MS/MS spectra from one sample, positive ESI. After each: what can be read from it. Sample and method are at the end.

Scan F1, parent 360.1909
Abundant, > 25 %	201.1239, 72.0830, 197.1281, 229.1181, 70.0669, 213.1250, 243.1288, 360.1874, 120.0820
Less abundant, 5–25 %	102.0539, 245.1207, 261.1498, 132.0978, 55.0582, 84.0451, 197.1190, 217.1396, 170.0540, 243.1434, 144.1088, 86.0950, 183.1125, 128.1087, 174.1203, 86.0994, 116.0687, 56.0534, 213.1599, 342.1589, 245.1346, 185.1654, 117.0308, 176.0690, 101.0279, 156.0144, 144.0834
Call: By mass alone: 120.0820 C8H10N+, 84.0451 C4H6NO+. Possible markers: 120.0820 (phenylalanine immonium), 84.0451 (glutamate or glutamine fragment). No formula scored well. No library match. Eluted at 7.4 min.

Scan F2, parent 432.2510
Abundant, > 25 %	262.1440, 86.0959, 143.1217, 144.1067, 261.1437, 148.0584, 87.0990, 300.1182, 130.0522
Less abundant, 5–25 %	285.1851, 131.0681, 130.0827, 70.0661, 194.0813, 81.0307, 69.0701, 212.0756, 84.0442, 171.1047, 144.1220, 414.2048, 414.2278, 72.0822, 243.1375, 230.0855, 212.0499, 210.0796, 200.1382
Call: Likely formula C19H34N4O7 ([M+H]+, ion C19H35N4O7+). The selected precursor is its M+1 isotope peak. (p = 0.81). Eluted at 7.4 min.

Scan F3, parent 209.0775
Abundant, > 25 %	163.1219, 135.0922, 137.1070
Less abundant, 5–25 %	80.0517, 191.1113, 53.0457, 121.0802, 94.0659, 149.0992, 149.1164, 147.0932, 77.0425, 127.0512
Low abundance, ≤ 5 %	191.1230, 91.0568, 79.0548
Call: Composition C9H14NaO4+; not identified further. This ion alone may not settle the call. Some main peaks are unassigned, so the spectrum may be mixed. Eluted at 7.4 min.

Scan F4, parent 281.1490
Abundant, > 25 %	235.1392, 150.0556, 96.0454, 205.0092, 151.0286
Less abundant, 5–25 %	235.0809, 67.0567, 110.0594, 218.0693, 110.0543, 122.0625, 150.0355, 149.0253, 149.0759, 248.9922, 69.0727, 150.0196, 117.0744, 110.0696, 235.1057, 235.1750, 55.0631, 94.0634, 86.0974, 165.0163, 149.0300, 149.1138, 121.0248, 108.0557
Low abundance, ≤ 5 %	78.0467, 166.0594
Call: By mass alone: 96.0454 C5H6NO+, 86.0974 C5H12N+. No formula scored well. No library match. Eluted at 7.4 min.

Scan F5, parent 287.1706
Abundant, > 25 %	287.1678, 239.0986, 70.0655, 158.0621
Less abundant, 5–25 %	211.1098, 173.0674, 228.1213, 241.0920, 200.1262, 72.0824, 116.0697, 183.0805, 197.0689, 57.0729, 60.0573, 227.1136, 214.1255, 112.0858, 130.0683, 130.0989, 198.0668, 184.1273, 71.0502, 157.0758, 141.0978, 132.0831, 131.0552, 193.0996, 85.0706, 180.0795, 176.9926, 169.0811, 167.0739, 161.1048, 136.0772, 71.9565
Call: By mass alone: 71.0502 C4H7O+, 70.0655 C4H8N+. Possible markers: 70.0655 (proline immonium). No formula scored well. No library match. Eluted at 7.4 min.

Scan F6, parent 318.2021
Abundant, > 25 %	72.0831, 219.1354 [C9H19N2O4+], 132.1029 [C6H14NO2+], 159.1127 [C7H15N2O2+], 173.1298 [C8H17N2O2+], 187.1077 [C8H15N2O3+], 86.0974 [C5H12N+]
Less abundant, 5–25 %	55.0573, 201.1241 [C9H17N2O3+], 60.0467, 272.1733, 300.1900
Low abundance, ≤ 5 %	111.0961, 57.0607, 178.0663
Call: Likely formula C14H27N3O5 ([M+H]+, ion C14H28N3O5+). Likely class: Polypeptides. (p = 0.99). Eluted at 7.4 min.
Chance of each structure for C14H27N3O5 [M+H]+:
  0.30 Val-Ser-Leu, CC(C)CC(NC(=O)C(CO)NC(=O)C(N)C(C)C)C(=O)O
  0.09 Val-Ser-Ile, CCC(C)C(NC(=O)C(CO)NC(=O)C(N)C(C)C)C(=O)O
  0.61 not listed

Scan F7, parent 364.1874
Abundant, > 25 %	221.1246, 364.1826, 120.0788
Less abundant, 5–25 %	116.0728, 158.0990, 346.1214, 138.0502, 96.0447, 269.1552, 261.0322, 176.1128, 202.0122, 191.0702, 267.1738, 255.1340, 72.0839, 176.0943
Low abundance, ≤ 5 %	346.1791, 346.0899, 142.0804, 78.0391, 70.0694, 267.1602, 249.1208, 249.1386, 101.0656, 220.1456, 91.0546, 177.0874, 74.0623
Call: Tentative composition C18H26N3O5+. Eluted at 7.4 min.

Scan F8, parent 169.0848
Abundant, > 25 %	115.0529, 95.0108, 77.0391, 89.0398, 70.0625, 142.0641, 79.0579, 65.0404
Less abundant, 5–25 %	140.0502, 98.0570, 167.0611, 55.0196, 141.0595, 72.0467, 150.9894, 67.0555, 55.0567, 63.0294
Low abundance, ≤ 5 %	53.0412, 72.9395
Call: Mass differences fit 3 H2O to 115.0529. By mass alone: 77.0391 C6H5+. No formula scored well. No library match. Eluted at 7.4 min.

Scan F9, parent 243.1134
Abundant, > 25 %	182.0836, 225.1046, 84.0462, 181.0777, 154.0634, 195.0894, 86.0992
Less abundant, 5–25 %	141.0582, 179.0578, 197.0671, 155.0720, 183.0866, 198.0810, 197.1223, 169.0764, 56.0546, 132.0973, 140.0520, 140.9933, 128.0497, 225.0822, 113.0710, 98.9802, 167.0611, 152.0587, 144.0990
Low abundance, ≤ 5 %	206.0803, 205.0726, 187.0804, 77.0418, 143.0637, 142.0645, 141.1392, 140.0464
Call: Mass differences fit H2O to 225.1046. By mass alone: 128.0497 C9H6N+. No formula scored well. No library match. Eluted at 7.4 min.

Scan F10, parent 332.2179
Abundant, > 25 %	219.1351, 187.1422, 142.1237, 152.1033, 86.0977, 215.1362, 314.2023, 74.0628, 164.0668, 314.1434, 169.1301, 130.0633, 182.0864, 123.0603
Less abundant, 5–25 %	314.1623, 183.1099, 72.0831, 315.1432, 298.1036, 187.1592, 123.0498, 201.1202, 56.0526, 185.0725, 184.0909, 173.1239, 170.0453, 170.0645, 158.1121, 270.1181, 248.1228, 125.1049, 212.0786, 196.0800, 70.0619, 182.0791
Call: Tentative composition C15H30N3O5+. Eluted at 7.4 min.

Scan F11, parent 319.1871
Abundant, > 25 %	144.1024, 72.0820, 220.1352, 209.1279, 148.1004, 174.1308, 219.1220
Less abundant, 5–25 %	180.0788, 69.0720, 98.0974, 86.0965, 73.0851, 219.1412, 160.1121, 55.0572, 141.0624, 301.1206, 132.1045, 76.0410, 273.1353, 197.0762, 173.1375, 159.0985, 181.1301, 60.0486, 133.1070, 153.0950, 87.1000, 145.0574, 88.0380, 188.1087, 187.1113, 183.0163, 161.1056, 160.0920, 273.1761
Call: By mass alone: 160.1121 C11H14N+, 98.0974 C6H12N+, 86.0965 C5H12N+, 72.0820 C4H10N+. Possible markers: 86.0965 (leucine or isoleucine immonium). No formula scored well. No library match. Eluted at 7.4 min.

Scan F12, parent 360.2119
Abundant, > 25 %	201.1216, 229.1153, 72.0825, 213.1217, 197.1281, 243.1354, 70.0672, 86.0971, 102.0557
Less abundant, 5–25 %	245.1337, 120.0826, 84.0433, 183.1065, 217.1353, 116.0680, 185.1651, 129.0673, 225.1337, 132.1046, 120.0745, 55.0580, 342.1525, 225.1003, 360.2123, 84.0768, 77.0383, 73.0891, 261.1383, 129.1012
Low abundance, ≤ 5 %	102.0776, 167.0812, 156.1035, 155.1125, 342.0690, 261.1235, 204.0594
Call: Composition C16H30N3O6+; not identified further. This scan alone may not settle the call. Eluted at 7.4 min.

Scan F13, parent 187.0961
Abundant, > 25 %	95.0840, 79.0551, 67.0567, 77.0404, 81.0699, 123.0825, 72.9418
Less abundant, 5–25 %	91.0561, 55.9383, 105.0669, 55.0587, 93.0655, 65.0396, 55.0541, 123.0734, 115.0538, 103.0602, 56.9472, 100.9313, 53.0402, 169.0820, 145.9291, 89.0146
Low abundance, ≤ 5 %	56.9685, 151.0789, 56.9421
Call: Composition C9H15O4+; not identified further. This scan alone may not settle the call. Some main peaks are unassigned, so the spectrum may be mixed. Eluted at 7.4 min.

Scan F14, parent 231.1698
Abundant, > 25 %	86.0970 [C5H12N+], 121.0652 [C8H9O+], 111.0919 [C6H11N2+], 77.0407, 91.0550 [C7H7+], 103.0564, 143.0736, 158.0938, 69.0708 [C5H9+], 93.0687
Less abundant, 5–25 %	118.0943, 143.9513, 55.9360, 169.0754, 70.0719, 107.0565, 130.0673, 72.9355, 154.0651, 214.0892, 118.0651 [C8H8N+], 167.0738, 51.0241 [C4H3+], 71.9539
Low abundance, ≤ 5 %	128.9487, 51.0309, 98.9773, 89.9423
Call: [M+H]+ of C11H22N2O3; a weak lead is H-Ile-Val-OH, CCC(C)C(N)C(=O)NC(C(=O)O)C(C)C or something close to it. Likely class: Carboxylic acids and derivatives. This scan alone may not settle the call. (p = 0.54). Eluted at 7.4 min.
Chance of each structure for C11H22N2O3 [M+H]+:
  0.47 H-Ile-Val-OH, CCC(C)C(N)C(=O)NC(C(=O)O)C(C)C
  0.06 Leucylvaline, CC(C)CC(N)C(=O)NC(C(=O)O)C(C)C
  0.47 not listed

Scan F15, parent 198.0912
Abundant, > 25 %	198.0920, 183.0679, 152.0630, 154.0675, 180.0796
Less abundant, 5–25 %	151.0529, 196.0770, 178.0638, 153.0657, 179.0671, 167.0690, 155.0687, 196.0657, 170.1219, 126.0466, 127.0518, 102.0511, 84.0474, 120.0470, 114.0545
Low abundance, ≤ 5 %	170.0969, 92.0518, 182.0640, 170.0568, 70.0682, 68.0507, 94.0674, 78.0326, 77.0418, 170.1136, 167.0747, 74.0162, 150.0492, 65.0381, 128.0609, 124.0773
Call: Composition C13H12NO+; not identified further. This ion alone may not settle the call. Eluted at 7.4 min.

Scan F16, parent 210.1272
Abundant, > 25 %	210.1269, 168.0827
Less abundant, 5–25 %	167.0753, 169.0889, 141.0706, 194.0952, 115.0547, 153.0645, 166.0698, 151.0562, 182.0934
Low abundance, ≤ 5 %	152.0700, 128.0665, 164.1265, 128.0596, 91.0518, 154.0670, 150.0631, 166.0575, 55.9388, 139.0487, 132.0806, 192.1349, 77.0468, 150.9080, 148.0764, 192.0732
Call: Tentative composition C15H16N+. The call may need more than this one scan. Eluted at 7.4 min.

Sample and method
Source given for the study: vinegar
Instrument: Agilent 5977B,  TripleTOF5600
Sample: material: commercial vinegar
Data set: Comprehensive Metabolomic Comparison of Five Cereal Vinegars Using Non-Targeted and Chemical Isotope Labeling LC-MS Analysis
